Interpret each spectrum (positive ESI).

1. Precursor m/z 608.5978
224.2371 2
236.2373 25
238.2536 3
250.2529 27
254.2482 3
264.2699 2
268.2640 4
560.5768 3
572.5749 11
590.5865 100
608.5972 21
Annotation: A weak lead: Cer 39:1;O2, C39H77NO3, [M+H]+. Estimated probability 0.62. Retention 8.3 min.
Assigned peaks: 236.2373 C16H30N+; 250.2529 C17H32N+; 572.5749 C39H74NO+; 590.5865 C39H76NO2+; 608.5972 C39H78NO3+ (precursor)

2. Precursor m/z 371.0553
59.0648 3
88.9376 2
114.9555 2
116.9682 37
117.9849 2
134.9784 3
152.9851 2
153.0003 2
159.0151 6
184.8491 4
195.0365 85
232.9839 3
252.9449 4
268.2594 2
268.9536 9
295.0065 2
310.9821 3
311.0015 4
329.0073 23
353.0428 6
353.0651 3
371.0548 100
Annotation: Likely metal adduct ion. Estimated probability 0.78. Retention 8.4 min.

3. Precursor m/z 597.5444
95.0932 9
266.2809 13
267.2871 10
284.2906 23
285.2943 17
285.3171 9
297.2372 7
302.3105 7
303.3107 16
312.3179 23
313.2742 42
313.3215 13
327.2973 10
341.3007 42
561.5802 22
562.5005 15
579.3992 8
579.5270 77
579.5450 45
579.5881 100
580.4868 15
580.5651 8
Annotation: Best ion formula, uncertain: C37H73O5+. Retention 8.4 min.

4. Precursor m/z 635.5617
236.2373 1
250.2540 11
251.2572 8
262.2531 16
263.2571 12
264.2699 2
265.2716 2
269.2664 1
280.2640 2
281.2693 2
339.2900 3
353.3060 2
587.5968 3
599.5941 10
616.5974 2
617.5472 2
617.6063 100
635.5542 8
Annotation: Best ion formula, uncertain: C40H75O5+. This ion alone may not settle the call. Some main peaks are unassigned, so the spectrum may be mixed. Retention 8.4 min.

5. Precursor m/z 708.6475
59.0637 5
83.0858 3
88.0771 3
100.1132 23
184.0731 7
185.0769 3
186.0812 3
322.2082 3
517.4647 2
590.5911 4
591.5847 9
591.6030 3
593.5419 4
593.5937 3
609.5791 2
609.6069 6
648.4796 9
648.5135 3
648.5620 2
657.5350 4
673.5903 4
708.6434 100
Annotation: Small ions: 100.1132 C6H14N+, 83.0858 C6H11+. No confident formula. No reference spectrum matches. Retention 8.4 min.

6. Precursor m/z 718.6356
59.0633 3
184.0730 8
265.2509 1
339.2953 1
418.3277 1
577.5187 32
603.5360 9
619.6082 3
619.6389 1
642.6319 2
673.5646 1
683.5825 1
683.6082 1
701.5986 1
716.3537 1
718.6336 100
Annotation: Tentative formulas, best first: C45H84NO5+ (77% of fragment height). If C45H84NO5+: fragment formulas: 603.5360 C39H71O4+, 577.5187 C37H69O4+. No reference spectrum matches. Retention 8.4 min.

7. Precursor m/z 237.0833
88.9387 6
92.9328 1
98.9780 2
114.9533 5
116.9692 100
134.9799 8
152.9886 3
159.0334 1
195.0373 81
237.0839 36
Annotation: Probably not a sample metabolite as such: calcium adduct ion, CaC8H21O3S+. Estimated probability 0.93. Retention 8.4 min.

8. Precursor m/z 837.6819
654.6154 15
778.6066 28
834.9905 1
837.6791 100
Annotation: Likely the lipid SM 42:1;O2 (C47H95N2O6P, [M+Na]+). Estimated probability 0.84. Retention 8.5 min.
Assigned peaks: 778.6066 C44H86NNaO6P+; 837.6791 C47H95N2NaO6P+ (precursor)

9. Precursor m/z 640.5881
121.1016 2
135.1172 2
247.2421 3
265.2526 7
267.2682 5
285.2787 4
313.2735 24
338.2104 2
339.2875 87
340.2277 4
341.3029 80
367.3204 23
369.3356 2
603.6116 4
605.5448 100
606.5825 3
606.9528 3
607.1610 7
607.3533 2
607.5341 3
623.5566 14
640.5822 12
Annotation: The ion is C39H78NO5+. Retention 8.5 min.

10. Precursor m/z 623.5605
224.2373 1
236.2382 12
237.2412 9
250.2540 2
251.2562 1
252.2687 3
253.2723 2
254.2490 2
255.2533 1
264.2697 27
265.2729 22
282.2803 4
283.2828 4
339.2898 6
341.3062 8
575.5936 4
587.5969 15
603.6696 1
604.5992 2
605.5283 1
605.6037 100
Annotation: The ion is C39H75O5+. Some main peaks are unassigned, so the spectrum may be mixed. Retention 8.5 min.

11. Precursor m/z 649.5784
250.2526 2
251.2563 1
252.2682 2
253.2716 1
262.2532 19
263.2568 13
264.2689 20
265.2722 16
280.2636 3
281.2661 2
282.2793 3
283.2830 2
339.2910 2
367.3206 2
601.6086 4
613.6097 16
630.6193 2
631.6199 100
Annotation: Best ion formula, uncertain: C41H77O5+. This ion alone may not settle the call. Some main peaks are unassigned, so the spectrum may be mixed. Retention 8.6 min.

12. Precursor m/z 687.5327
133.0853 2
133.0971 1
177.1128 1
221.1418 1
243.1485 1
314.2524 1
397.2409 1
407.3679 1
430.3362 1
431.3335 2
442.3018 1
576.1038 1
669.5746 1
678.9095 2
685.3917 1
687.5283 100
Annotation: The ion is C41H76KO5+. This ion alone may not settle the call. Retention 8.6 min.

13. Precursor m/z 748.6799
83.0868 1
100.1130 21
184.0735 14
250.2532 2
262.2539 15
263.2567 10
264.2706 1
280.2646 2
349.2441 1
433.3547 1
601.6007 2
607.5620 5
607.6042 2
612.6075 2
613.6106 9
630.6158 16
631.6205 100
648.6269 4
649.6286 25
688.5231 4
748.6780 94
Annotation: Best ion formula, uncertain: C47H90NO5+. Estimated probability 0.65. Retention 8.6 min.
Assigned peaks: 100.1130 C6H14N+; 184.0735 C9H12O4+•; 262.2539 C18H32N+; 613.6106 C39H81O4+; 630.6158 C42H80NO2+; 631.6205 C46H79+; 648.6269 C42H82NO3+; 649.6286 C46H81O+; 748.6780 C47H90NO5+ (precursor)

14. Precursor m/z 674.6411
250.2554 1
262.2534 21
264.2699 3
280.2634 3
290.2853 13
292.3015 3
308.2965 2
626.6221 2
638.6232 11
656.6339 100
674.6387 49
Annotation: A weak lead: Cer 44:3;O2, C44H83NO3, [M+H]+. Estimated probability 0.54. Retention 8.7 min.
Assigned peaks: 262.2534 C18H32N+; 290.2853 C20H36N+; 638.6232 C44H80NO+; 656.6339 C44H82NO2+; 674.6387 C44H84NO3+ (precursor)

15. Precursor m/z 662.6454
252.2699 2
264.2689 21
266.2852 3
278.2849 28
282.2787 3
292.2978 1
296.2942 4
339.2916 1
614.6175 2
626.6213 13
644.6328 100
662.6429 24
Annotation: A weak lead: Cer 43:2;O2, C43H83NO3, [M+H]+. Estimated probability 0.59. Retention 8.7 min.
Assigned peaks: 264.2689 C18H34N+; 278.2849 C19H36N+; 296.2942 C19H38NO+; 626.6213 C43H80NO+; 644.6328 C43H82NO2+; 662.6429 C43H84NO3+ (precursor)

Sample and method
Organism or sample type: Homo sapiens
Material: cultured liver cells
Method: positive mode QTOF
Strain: Huh-7
Title: Metabolomics Workbench ST000665 - GNPS - Nonalcoholic fatty liver disease (NAFLD) Studies
Keywords: Metabolomics Workbench, ST000665, MS analysis
Repository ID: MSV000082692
